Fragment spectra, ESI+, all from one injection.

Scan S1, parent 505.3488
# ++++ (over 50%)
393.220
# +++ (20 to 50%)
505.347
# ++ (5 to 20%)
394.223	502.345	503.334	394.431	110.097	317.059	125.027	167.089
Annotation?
Low-mass fragments fit 110.097 C7H12N+. Retention 570 s.

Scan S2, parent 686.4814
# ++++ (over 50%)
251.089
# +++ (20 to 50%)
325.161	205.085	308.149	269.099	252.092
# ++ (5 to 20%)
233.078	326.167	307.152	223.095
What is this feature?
Ion formula probably C37H68NO10+. Another ion of the same compound would help confirm this. Retention 611 s.
Peak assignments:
- 205.085 C12H13O3+
- 223.095 C12H15O4+
- 251.089 C13H15O5+
- 269.099 C13H17O6+
- 307.152 C17H23O5+
- 308.149 C16H22NO5+
- 325.161 C17H25O6+

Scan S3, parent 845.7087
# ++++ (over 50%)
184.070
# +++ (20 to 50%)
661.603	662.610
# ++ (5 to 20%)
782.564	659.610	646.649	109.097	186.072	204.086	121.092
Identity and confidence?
Ion formula probably C48H98N2O7P+. Retention 492 s.

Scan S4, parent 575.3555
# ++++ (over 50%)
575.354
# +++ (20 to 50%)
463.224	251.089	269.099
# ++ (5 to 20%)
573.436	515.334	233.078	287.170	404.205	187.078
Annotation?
Losses from the precursor: C2H4O2 to 515.334. Retention 558 s.

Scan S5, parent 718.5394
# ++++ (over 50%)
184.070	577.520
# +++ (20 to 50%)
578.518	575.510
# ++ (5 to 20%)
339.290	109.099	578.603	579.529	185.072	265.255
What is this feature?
Ion formula C39H77NO8P+; adduct and structure open. A better scan would help confirm this. Retention 607 s.

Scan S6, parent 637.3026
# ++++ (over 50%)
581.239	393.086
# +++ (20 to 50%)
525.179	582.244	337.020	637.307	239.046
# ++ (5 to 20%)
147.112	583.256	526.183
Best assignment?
Ion formula probably C33H51O8P2+. Retention 519 s.
Peak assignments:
- 393.086 C15H23O8P2+
- 525.179 C25H35O8P2+
- 581.239 C29H43O8P2+ (loss of C4H8)
- 583.256 C29H45O8P2+ (loss of C4H6)
- 637.307 C33H51O8P2+ precursor
Chance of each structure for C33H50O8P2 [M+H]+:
- 0.47 CC(C)(C)c1ccc(OP2(=O)OCC3(CO2)COP(=O)(Oc2ccc(C(C)(C)C)cc2C(C)(C)C)OC3)c(C(C)(C)C)c1
- 0.53 something else

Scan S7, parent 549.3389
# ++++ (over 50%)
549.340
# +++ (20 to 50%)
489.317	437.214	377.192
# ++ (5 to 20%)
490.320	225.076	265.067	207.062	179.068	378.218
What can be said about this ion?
Ion formula probably C29H50NaO8+. Retention 536 s.
Peak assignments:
- 179.068 C8H12NaO3+
- 207.062 C9H12NaO4+
- 225.076 C11H13O5+
- 377.192 C19H30NaO6+
- 437.214 C21H34NaO8+
- 489.317 C27H46NaO6+ (loss of C2H4O2)
- 549.340 C29H50NaO8+ precursor

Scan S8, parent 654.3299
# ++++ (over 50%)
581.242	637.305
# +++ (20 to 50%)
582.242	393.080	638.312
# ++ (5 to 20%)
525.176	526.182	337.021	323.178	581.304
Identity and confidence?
Ion formula probably C33H54NO8P2+. This spectrum alone may not be enough to confirm it. Retention 520 s.
Peak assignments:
- 525.176 C25H35O8P2+
- 581.242 C29H43O8P2+ (loss of C4H11N)
- 637.305 C33H51O8P2+ (loss of NH3)
Chance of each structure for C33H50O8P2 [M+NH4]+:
- 0.30 CC(C)(C)c1ccc(OP2(=O)OCC3(CO2)COP(=O)(Oc2ccc(C(C)(C)C)cc2C(C)(C)C)OC3)c(C(C)(C)C)c1
- 0.70 something else

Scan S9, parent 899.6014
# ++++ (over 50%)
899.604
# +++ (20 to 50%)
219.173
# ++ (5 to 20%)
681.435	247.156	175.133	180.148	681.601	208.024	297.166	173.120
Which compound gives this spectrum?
Ion formula probably C56H83O9+. Another ion of the same compound would help confirm this. Retention 607 s.
Peak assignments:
- 175.133 C9H19O3+
- 219.173 C15H23O+
- 681.435 C41H61O8+
- 899.604 C56H83O9+ precursor

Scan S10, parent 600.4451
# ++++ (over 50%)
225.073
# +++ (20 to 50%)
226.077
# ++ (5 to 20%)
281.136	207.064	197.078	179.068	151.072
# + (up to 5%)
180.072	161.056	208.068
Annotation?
Likely formula C33H58O8 ([M+NH4]+, ion C33H62NO8+). Retention 616 s.
Peak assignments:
- 207.064 C11H11O4+
- 225.073 C11H13O5+
- 281.136 C15H21O5+

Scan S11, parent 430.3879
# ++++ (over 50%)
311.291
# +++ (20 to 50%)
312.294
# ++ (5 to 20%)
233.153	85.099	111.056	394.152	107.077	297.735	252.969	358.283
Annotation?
Ion formula probably C25H52NO4+. Retention 477 s.

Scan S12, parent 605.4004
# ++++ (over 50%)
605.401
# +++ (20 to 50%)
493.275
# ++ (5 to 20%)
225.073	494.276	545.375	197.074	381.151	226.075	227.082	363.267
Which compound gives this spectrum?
Likely formula C33H58O8 ([M+Na]+, ion C33H58NaO8+). A better scan would help confirm this. Retention 615 s.
Peak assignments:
- 225.073 C9H14NaO5+
- 381.151 C17H26NaO8+
- 493.275 C25H42NaO8+
- 545.375 C31H54NaO6+ (loss of C2H4O2)

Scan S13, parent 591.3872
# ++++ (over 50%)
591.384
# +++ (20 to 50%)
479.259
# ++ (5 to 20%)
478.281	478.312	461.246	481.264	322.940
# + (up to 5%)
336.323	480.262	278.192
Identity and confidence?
Ion formula probably C34H55O8+. A better scan would help confirm this. Retention 576 s.

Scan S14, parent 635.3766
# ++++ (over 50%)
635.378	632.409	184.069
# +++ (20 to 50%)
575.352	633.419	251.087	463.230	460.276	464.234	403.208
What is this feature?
Likely formula C33H56O10 ([M+Na]+, ion C33H56NaO10+). A better scan would help confirm this. Retention 539 s.
Peak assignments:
- 251.087 C11H16NaO5+
- 403.208 C21H32NaO6+
- 463.230 C23H36NaO8+
- 575.352 C31H52NaO8+ (loss of C2H4O2)
- 635.378 C33H56NaO10+ precursor

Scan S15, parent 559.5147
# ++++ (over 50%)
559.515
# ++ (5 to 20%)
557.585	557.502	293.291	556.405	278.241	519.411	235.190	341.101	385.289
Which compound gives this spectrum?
Ion formula probably C34H68N2NaO2+. Another ion of the same compound would help confirm this. Retention 642 s.

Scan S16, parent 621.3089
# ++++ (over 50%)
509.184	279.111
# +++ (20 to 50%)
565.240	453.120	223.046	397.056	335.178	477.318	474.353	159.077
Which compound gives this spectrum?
Likely formula C33H50O7P2 ([M+H]+, ion C33H51O7P2+). A better scan would help confirm this. Retention 585 s.
Peak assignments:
- 397.056 C17H19O7P2+
- 453.120 C21H27O7P2+
- 509.184 C25H35O7P2+
Chance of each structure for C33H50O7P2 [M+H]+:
- 0.40 CC(C)(C)c1ccc(OP2OCC3(CO2)COP(=O)(Oc2ccc(C(C)(C)C)cc2C(C)(C)C)OC3)c(C(C)(C)C)c1
- 0.60 something else

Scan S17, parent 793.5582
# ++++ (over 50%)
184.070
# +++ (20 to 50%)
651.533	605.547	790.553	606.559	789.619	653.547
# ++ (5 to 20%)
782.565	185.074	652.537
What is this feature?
Ion formula probably C45H79NO8P+. The selected precursor is its M+1 isotope peak. Retention 554 s.

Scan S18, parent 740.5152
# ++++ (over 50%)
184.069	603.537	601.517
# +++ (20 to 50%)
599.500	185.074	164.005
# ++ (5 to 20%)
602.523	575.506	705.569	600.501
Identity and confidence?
Ion formula C41H75NO8P+; adduct and structure open. A better scan would help confirm this. Retention 530 s.

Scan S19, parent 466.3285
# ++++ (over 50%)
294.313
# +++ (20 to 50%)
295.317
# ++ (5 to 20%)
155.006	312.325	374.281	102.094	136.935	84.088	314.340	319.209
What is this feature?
Tentatively the lipid LPE O-18:1 (C23H48NO6P, [M+H]+). Retention 456 s.
Peak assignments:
- 294.313 C20H40N+
- 312.325 C20H42NO+
- 314.340 C20H44NO+
- 374.281 C20H41NO3P+ (loss of C3H8O3)

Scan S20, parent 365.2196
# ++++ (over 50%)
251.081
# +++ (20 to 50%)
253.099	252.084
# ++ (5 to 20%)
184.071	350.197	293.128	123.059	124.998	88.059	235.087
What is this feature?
Likely formula C23H28N2O2 ([M+H]+, ion C23H29N2O2+). A better scan would help confirm this. Retention 548 s.
Peak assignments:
- 235.087 C15H11N2O+
- 251.081 C15H11N2O2+
- 293.128 C18H17N2O2+ (loss of C5H12)
Chance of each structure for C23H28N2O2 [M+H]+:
- 0.06 1-(butylamino)-4-(3-methylbutylamino)anthracene-9,10-dione, CCCCNc1ccc(NCCC(C)C)c2c1C(=O)c1ccccc1C2=O
- 0.04 1-(2-ethylhexylamino)-4-(methylamino)anthracene-9,10-dione, CCCCC(CC)CNc1ccc(NC)c2c1C(=O)c1ccccc1C2=O
- 0.04 CCCCNc1ccc(N(C)CCCC)c2c1C(=O)c1ccccc1C2=O (in silico)
- 0.86 something else

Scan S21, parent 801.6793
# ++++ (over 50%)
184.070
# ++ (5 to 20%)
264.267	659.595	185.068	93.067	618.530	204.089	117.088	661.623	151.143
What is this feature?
Ion formula probably C46H94N2O6P+. Retention 490 s.

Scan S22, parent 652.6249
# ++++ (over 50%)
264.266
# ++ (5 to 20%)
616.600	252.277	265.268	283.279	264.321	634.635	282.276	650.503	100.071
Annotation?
Likely the lipid Cer 41:1;O3 (C41H81NO4, [M+H]+). Retention 614 s.
Peak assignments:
- 264.266 C18H34N+
- 282.276 C18H36NO+
- 616.600 C41H78NO2+ (loss of 2 H2O)

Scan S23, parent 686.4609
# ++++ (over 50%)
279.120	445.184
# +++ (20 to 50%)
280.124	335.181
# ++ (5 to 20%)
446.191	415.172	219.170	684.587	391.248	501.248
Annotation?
Likely formula C40H60O8 ([M+NH4]+, ion C40H64NO8+). A better scan would help confirm this. Retention 556 s.
Peak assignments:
- 279.120 C15H19O5+
- 335.181 C26H23+
- 391.248 C23H35O5+
- 415.172 C23H27O7+
- 445.184 C24H29O8+
- 501.248 C28H37O8+

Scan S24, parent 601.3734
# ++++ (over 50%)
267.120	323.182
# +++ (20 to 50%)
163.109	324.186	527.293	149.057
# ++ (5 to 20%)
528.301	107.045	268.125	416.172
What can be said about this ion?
Likely formula C35H52O8 ([M+H]+, ion C35H53O8+). A better scan would help confirm this. Retention 509 s.
Peak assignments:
- 267.120 C14H19O5+
- 323.182 C18H27O5+

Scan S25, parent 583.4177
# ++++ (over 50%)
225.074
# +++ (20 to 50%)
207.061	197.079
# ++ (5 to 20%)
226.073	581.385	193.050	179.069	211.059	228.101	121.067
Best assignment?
Ion formula probably C33H59O8+. Another ion of the same compound would help confirm this. Retention 617 s.
Peak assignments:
- 179.069 C10H11O3+
- 193.050 C10H9O4+
- 197.079 C10H13O4+
- 211.059 C10H11O5+
- 225.074 C11H13O5+

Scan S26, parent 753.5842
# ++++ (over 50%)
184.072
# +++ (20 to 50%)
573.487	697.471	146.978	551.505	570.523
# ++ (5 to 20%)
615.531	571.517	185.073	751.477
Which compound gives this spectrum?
Not annotated. Retention 557 s.

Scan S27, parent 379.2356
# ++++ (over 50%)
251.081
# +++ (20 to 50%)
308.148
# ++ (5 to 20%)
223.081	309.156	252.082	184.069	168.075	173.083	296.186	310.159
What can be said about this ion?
Likely formula C24H30N2O2 ([M+H]+, ion C24H31N2O2+). Retention 574 s.
Peak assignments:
- 251.081 C15H11N2O2+
Chance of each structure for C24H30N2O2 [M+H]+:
- 0.37 1,4-bis(pentylamino)anthracene-9,10-dione, CCCCCNc1ccc(NCCCCC)c2c1C(=O)c1ccccc1C2=O
- 0.05 CCCCCNc1ccc(NCCC(C)C)c2c1C(=O)c1ccccc1C2=O (in silico)
- 0.58 something else

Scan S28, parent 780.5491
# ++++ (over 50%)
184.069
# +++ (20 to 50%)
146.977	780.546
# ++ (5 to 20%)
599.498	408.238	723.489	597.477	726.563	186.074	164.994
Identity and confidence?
Ion formula probably C44H79NO8P+. A better scan would help confirm this. Retention 466 s.

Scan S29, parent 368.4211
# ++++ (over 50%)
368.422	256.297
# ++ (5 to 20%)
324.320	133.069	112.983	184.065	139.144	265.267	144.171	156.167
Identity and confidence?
No confident match or formula. Retention 491 s.

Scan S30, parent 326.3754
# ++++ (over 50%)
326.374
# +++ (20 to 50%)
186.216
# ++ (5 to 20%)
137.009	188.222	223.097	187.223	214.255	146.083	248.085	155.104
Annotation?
Ion formula C22H48N+; adduct and structure open. A better scan would help confirm this. Much of the strong signal is not assigned to this ion. Retention 471 s.

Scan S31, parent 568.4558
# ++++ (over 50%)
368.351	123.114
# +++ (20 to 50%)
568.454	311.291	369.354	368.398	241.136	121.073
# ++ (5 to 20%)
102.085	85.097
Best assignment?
Ion formula probably C33H62NO6+. Retention 508 s.

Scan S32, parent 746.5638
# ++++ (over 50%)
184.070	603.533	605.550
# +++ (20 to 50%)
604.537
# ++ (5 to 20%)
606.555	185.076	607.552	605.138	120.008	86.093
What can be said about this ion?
Ion formula probably C41H81NO8P+. Likely class: Glycerophospholipids. Retention 460 s.
Peak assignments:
- 603.533 C39H71O4+
- 604.537 C35H75NO4P+
- 605.550 C39H73O4+

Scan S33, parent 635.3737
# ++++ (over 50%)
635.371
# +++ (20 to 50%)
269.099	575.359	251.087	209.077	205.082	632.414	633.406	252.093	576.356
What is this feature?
Ion formula probably C33H56NaO10+. Another ion of the same compound would help confirm this. Retention 562 s.
Peak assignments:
- 205.082 C10H14NaO3+
- 209.077 C9H14NaO4+
- 251.087 C11H16NaO5+
- 575.359 C33H51O8+ (loss of H5NaO2)
- 635.371 C33H56NaO10+ precursor

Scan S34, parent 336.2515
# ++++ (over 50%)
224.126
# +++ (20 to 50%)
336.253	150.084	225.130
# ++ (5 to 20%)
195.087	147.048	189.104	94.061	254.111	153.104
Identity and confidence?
Ion formula C20H34NO3+; adduct and structure open. A better scan would help confirm this. Much of the strong signal is not assigned to this ion. Retention 511 s.

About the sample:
Source given for the study: Homo sapiens
Mass spectrometer: maXis
Study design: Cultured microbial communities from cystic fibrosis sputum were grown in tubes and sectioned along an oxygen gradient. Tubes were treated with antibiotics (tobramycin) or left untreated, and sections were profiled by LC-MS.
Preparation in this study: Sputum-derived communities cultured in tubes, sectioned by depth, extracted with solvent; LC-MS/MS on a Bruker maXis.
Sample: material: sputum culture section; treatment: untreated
Data set: 3D WinCF Tubes
Accession: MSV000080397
